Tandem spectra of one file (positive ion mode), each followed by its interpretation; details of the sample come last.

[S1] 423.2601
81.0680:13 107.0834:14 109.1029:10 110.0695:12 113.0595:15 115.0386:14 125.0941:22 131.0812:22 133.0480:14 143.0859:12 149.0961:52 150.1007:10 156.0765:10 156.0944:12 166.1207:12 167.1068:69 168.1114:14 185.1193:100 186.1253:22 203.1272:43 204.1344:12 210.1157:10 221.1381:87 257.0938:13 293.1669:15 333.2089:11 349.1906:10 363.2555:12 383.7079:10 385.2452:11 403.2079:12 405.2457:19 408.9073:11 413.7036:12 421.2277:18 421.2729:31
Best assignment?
Ion formula probably C20H39O9+. RT 237 s.

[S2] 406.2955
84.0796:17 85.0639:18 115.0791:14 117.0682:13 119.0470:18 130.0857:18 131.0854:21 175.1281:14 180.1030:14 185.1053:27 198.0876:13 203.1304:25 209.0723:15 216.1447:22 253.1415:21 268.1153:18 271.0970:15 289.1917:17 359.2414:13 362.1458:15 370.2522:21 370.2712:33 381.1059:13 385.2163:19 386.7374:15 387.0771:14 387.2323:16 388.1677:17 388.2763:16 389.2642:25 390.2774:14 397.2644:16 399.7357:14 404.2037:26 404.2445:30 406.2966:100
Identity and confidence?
Composition C24H40NO4+; not identified further. This scan alone may not settle the call. RT 247 s.

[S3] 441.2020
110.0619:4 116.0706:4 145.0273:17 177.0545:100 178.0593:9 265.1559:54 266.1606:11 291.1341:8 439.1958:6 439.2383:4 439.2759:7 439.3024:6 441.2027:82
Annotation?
Tentatively Diferuloyl putrescine, COc1cc(C=CC(=O)NCCCCNC(=O)C=Cc2ccc(O)c(OC)c2)ccc1O or a related isomer (C24H28N2O6, [M+H]+). This scan alone may not settle the call. Confidence 0.69. RT 240 s.
Structure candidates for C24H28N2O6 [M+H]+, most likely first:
- Diferuloyl putrescine, COc1cc(C=CC(=O)NCCCCNC(=O)C=Cc2ccc(O)c(OC)c2)ccc1O 0.39
- COc1ccc(C=CC(=O)NCCCCNC(=O)C=Cc2ccc(OC)c(O)c2)cc1O 0.10
- COc1cc(C=CC(=O)NCCCCNC(=O)C=Cc2cccc(O)c2OC)ccc1O 0.04
- other 0.47
Peak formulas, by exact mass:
- 441.2027 precursor
- 291.1341 C15H19N2O4+ (C9H10O2 lost)
- 265.1559 C14H21N2O3+ (C10H8O3 lost)
- 177.0545 C10H9O3+
- 116.0706 C5H10NO2+

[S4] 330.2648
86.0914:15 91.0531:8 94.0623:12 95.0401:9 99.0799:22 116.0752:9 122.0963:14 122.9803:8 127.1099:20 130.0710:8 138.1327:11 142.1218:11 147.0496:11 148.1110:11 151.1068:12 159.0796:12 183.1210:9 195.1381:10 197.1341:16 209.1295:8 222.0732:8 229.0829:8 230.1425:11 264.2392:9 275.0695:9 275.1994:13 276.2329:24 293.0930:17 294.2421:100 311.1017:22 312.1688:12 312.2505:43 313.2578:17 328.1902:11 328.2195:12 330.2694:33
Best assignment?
Composition C18H36NO4+; not identified further. RT 238 s.

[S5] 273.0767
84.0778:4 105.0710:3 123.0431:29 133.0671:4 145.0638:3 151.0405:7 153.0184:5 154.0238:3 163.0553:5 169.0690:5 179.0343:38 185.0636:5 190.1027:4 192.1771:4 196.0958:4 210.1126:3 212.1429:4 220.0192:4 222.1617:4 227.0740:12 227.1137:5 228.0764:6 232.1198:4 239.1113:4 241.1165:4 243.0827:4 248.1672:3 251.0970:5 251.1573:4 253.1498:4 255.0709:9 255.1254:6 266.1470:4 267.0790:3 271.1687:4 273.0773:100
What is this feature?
Composition C15H13O5+; not identified further. RT 249 s.

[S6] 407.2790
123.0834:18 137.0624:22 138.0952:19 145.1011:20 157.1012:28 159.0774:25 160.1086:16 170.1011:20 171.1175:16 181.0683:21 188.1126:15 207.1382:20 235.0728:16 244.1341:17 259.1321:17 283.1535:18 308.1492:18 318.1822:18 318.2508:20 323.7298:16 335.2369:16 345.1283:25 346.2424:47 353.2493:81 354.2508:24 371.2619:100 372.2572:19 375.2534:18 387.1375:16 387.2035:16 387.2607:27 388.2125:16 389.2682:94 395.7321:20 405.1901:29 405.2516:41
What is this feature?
Ion formula probably C24H39O5+. Much of the strong signal is not assigned to this ion. RT 230 s.

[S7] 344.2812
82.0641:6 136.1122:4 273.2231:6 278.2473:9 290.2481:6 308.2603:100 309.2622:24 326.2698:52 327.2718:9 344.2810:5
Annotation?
Composition C19H38NO4+; not identified further. This scan alone may not settle the call. RT 249 s.

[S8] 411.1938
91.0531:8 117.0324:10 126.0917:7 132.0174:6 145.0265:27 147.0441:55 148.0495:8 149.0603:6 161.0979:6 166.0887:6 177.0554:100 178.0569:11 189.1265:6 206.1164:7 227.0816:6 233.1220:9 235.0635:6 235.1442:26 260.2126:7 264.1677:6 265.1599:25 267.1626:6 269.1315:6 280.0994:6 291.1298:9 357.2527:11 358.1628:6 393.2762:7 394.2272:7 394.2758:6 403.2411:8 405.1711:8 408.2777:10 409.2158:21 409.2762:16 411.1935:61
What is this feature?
Ion formula probably C23H27N2O5+. Confidence 0.58. RT 234 s.
Structure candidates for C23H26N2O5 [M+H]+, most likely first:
- COc1cc(C=CC(=O)NCCCCNC(=O)C=Cc2ccc(O)cc2)ccc1O 0.38
- other 0.62
Peak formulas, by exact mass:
- 411.1935 precursor
- 269.1315 C21H17+ (C2H10N2O5 lost)
- 265.1599 C19H21O+ (C4H6N2O4 lost)
- 235.1442 C13H19N2O2+ (C10H8O3 lost)
- 227.0816 C13H11N2O2+ (C10H16O3 lost)
- 177.0554 C10H9O3+
- 149.0603 C9H9O2+
- 147.0441 C9H7O2+
- 126.0917 C7H12NO+

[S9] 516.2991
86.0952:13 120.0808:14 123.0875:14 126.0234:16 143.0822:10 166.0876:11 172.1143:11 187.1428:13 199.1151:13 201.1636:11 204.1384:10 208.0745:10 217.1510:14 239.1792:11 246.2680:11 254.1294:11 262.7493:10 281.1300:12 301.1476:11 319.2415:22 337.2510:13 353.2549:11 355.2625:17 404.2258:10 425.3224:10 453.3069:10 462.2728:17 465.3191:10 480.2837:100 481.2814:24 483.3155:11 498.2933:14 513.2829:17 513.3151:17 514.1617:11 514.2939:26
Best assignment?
Composition C26H46NO7S+; not identified further. RT 241 s.

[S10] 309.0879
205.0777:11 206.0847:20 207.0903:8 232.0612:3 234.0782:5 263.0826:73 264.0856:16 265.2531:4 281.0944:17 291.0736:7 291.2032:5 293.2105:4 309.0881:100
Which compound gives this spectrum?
Ion C17H13N2O4+, likely [M+H]+ of C17H12N2O4; structure open. This scan alone may not settle the call. Confidence 0.74. RT 235 s.
Structure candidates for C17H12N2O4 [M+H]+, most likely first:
- Flazin, O=C(O)c1cc2c([nH]c3ccccc32)c(-c2ccc(CO)o2)n1 0.34
- other 0.66
Peak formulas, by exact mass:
- 309.0881 precursor
- 263.0826 C16H11N2O2+ (CH2O2 lost)
- 232.0612 C12H10NO4+ (C5H3N lost)
- 206.0847 C14H10N2+•

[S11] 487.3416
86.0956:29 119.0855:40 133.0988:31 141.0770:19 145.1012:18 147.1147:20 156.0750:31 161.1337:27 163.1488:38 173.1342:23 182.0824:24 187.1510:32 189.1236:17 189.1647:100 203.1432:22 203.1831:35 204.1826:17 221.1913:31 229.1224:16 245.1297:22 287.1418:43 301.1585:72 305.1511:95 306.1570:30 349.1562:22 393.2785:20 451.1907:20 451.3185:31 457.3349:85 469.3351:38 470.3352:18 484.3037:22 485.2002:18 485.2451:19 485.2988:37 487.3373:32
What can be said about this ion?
Neutral losses: 2 H2O to 451.3185. By mass alone: 163.1488 C12H19+, 145.1012 C11H13+, 141.0770 C5H9N4O+, 119.0855 C9H11+. No confident formula. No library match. RT 237 s.

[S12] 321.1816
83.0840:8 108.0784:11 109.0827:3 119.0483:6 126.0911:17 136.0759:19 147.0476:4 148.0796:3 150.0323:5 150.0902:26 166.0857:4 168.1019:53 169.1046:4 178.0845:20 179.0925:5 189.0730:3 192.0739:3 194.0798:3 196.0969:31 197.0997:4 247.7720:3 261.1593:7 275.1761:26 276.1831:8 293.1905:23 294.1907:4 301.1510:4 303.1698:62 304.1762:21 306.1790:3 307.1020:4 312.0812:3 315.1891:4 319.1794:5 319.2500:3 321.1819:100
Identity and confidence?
Ion C17H25N2O4+, likely [M+H]+ of C17H24N2O4; structure open. Confidence 0.88. RT 230 s.
Peak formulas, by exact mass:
- 321.1819 precursor
- 303.1698 C17H23N2O3+ (H2O lost)
- 276.1831 C16H24N2O2+•
- 275.1761 C16H23N2O2+ (CH2O2 lost)
- 261.1593 C15H21N2O2+ (C2H4O2 lost)
- 196.0969 C10H14NO3+ (C7H11NO lost)
- 168.1019 C9H14NO2+ (C8H11NO2 lost)
- 166.0857 C9H12NO2+ (C8H13NO2 lost)
- 136.0759 C8H10NO+ (C9H15NO3 lost)
- 126.0911 C7H12NO+ (C10H13NO3 lost)
- 119.0483 C8H7O+

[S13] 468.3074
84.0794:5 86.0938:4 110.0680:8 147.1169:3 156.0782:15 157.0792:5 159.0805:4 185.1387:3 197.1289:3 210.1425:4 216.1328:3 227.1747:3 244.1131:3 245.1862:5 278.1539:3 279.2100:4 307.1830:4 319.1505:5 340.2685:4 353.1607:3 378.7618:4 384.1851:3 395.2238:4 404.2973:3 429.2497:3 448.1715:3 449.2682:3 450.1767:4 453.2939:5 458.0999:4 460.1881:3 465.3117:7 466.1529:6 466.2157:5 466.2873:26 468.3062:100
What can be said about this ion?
Ion formula probably C24H42N3O6+. This scan alone may not settle the call. RT 232 s.

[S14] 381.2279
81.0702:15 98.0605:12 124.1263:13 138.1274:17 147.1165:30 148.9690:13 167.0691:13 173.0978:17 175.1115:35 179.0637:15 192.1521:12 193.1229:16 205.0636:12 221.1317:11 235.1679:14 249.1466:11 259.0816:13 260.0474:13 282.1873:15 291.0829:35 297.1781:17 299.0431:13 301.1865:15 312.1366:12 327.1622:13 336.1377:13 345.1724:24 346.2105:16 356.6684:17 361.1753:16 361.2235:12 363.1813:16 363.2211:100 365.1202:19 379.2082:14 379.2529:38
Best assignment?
Ion formula probably C21H33O6+. This scan alone may not settle the call. RT 231 s.

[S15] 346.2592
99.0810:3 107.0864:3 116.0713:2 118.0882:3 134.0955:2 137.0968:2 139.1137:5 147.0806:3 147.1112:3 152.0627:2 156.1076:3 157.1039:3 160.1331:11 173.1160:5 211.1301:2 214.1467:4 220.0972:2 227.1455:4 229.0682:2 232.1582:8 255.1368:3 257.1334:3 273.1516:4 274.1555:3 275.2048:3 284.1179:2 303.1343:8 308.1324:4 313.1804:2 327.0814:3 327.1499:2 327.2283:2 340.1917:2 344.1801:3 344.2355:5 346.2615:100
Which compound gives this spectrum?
By mass alone: 137.0968 C9H13O+, 116.0713 C5H10NO2+, 99.0810 C6H11O+. No confident formula. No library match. RT 241 s.

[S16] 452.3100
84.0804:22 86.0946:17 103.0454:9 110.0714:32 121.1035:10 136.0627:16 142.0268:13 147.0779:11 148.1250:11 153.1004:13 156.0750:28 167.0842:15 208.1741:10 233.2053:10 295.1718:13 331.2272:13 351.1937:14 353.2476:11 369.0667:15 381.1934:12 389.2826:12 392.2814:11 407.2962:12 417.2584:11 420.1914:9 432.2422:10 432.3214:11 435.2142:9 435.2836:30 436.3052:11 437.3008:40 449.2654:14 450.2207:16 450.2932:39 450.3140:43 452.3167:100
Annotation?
Neutral losses: NH3 to 435.2836. By mass alone: 110.0714 C5H8N3+, 84.0804 C5H10N+. Commonly read as 110.0714 (histidine immonium), 84.0804 (lysine or pipecolate immonium), though other structures fit. No confident formula. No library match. RT 246 s.

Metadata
Organism: Mus musculus
Instrument: maXis
Preparation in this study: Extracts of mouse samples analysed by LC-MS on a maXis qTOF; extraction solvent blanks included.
Study design: Mouse liver samples from models of steatohepatitis progressing to hepatocellular carcinoma (MUP-uPA diet model and STAM model) with different immune-deficient genotypes. Metabolomics compares genotypes against wild type.
Study: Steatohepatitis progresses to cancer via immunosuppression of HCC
Keywords: HCC, NAFLD, NASH
Repository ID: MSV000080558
